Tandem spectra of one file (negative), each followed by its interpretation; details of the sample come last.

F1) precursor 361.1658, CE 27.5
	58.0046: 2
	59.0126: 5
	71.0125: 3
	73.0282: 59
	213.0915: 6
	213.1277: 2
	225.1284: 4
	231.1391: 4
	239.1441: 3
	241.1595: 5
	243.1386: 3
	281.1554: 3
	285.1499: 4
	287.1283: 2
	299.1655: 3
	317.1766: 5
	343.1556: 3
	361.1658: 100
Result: The ion is C20H25O6-.

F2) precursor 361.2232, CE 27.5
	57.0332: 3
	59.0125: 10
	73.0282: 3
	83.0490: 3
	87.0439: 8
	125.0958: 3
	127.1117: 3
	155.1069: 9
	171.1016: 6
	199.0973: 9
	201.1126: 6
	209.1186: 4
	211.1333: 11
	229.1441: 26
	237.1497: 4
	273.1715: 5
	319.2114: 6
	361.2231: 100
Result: The ion is C18H33O7-.

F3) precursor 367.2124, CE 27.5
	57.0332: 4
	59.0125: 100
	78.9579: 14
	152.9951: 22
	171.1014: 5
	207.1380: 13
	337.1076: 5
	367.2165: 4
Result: The ion is C20H31O6-.

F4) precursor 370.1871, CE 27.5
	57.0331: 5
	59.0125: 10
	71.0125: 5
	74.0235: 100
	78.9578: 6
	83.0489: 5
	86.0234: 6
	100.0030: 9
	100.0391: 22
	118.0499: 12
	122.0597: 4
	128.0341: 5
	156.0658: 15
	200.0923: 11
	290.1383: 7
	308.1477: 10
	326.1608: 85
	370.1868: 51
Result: Tentative composition C18H28NO7-.

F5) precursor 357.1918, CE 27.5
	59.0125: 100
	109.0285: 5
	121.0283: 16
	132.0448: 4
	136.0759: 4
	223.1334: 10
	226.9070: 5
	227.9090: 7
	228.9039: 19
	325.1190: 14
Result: Tentative composition C18H29O7-. This spectrum alone may not be enough to confirm it.

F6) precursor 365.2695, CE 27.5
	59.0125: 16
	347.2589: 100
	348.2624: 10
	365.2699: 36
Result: The ion is C22H37O4-.

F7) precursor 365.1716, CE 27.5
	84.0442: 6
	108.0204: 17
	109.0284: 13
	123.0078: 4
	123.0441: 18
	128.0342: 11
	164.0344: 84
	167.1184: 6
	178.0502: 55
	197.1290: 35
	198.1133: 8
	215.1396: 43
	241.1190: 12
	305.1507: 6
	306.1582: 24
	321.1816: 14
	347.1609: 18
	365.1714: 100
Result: Tentative composition C18H25N2O6-.

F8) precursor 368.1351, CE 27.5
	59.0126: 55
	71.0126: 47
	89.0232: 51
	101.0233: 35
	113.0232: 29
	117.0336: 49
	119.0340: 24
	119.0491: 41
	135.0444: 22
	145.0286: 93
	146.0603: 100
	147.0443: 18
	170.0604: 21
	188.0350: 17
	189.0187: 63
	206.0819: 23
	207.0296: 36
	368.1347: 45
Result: Tentative composition C17H22NO8-.

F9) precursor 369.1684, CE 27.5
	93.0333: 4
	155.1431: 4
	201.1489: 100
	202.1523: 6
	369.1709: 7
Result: No confident match or formula.

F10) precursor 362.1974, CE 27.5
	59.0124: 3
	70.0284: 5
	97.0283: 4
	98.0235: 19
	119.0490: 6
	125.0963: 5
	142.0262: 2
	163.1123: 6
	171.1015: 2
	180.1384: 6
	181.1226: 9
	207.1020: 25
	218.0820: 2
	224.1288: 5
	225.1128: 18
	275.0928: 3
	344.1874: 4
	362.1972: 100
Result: Losses from the precursor: H2O to 344.1874.

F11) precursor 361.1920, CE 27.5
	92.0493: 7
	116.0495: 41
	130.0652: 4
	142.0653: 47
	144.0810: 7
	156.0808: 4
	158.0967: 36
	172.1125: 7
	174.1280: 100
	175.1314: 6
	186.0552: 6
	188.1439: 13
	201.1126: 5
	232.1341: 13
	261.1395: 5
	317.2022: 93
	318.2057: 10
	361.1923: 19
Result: Ion C23H25N2O2-, likely [M-H]- of C23H26N2O2; structure open.

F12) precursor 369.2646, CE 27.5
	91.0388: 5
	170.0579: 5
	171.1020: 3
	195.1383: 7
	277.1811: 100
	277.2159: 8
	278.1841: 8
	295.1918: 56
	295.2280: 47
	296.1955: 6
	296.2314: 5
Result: The ion is C21H37O5-.
Peak formulas, by exact mass: 295.2280 C18H31O3- loss of C3H6O2; 295.1918 C17H27O4- loss of C4H10O

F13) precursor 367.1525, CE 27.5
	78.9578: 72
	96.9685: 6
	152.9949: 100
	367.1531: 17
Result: The ion is C15H28O8P-.

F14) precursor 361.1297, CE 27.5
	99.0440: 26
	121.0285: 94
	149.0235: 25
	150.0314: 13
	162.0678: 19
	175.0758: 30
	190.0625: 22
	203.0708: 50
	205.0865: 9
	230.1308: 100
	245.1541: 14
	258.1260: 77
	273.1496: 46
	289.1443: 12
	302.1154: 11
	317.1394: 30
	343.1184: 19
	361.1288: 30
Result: Fragments with one fitting formula: 150.0314 C6H4N3O2-.

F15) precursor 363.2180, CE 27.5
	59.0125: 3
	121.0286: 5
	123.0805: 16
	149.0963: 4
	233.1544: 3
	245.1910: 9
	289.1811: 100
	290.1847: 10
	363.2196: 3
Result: Formula candidates: C21H31O5- 0.54. If C21H31O5-: peaks explained: 289.1811 C18H25O3-, 245.1910 C17H25O-.

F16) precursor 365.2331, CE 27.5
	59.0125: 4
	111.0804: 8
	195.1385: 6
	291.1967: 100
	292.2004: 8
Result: Formula candidates: C21H33O5- 0.48.

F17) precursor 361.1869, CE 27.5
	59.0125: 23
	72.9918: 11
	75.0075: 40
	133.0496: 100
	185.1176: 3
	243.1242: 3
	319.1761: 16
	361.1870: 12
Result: Tentative composition C17H29O8-.

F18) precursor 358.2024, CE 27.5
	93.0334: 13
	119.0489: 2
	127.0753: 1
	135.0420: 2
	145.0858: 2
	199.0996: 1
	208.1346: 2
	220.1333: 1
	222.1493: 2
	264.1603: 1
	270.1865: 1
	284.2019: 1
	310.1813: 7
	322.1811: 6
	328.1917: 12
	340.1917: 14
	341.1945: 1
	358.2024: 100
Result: Ion C21H28NO4-, likely [M-H]- of C21H29NO4; structure open.
Peak formulas, by exact mass: 358.2024 C21H28NO4- precursor; 340.1917 C21H26NO3- loss of H2O; 328.1917 C20H26NO3- loss of CH2O; 322.1811 C21H24NO2- loss of 2 H2O; 310.1813 C20H24NO2- loss of CH4O2; 284.2019 C19H26NO- loss of C2H2O3; 270.1865 C18H24NO- loss of C3H4O3; 264.1603 C15H22NO3- loss of C6H6O; 208.1346 C12H18NO2-

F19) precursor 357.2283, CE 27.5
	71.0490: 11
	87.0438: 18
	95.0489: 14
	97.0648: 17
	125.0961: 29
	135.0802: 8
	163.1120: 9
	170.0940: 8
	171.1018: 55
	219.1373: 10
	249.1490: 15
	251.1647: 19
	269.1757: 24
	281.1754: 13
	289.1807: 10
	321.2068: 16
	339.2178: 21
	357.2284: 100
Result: Ion C19H33O6-, likely [M-H]- of C19H34O6; structure open.

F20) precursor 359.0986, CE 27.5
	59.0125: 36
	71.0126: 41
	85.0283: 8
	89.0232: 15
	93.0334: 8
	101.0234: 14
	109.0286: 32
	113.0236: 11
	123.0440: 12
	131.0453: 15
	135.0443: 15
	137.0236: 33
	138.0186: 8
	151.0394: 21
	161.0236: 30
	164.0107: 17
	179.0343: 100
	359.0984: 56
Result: Ion C15H19O10-, likely [M-H]- of C15H20O10; structure open.

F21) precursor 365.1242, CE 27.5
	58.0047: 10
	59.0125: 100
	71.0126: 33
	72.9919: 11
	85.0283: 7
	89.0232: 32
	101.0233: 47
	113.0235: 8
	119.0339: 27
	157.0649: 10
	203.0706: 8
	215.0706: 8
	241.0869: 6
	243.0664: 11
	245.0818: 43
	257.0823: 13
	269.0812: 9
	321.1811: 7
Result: The ion is C18H21O8-.

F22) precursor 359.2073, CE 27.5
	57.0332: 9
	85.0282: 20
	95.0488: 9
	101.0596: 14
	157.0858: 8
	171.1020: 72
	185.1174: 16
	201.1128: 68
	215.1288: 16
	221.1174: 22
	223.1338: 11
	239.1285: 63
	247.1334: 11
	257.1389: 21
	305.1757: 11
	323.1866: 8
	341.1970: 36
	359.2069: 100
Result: Tentative composition C18H31O7-. This spectrum alone may not be enough to confirm it.

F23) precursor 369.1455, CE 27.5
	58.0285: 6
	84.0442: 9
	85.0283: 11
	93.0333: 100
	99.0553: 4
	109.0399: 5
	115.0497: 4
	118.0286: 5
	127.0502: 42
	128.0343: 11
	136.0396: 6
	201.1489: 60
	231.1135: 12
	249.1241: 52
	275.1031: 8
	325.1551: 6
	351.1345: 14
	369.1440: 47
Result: Ion C20H21N2O5-, likely [M-H]- of C20H22N2O5; structure open.

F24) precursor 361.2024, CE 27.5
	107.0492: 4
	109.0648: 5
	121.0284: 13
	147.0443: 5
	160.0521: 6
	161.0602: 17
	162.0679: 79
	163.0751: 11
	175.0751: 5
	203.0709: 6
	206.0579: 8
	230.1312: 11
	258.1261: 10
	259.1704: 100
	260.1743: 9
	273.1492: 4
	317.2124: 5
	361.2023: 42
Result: Tentative composition C21H29O5-.
Peak formulas, by exact mass: 361.2023 C21H29O5- precursor; 317.2124 C20H29O3- loss of CO2; 259.1704 C17H23O2-; 258.1261 C16H18O3-•; 230.1312 C15H18O2-•

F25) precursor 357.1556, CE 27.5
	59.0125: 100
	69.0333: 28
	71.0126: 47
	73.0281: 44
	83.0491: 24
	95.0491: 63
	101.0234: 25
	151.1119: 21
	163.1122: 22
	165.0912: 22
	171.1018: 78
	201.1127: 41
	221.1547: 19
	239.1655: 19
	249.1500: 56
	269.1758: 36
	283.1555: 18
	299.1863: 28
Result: The ion is C17H25O8-.

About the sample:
Study organism: Cucurbita moschata
Instrument: Q Exactive
Study: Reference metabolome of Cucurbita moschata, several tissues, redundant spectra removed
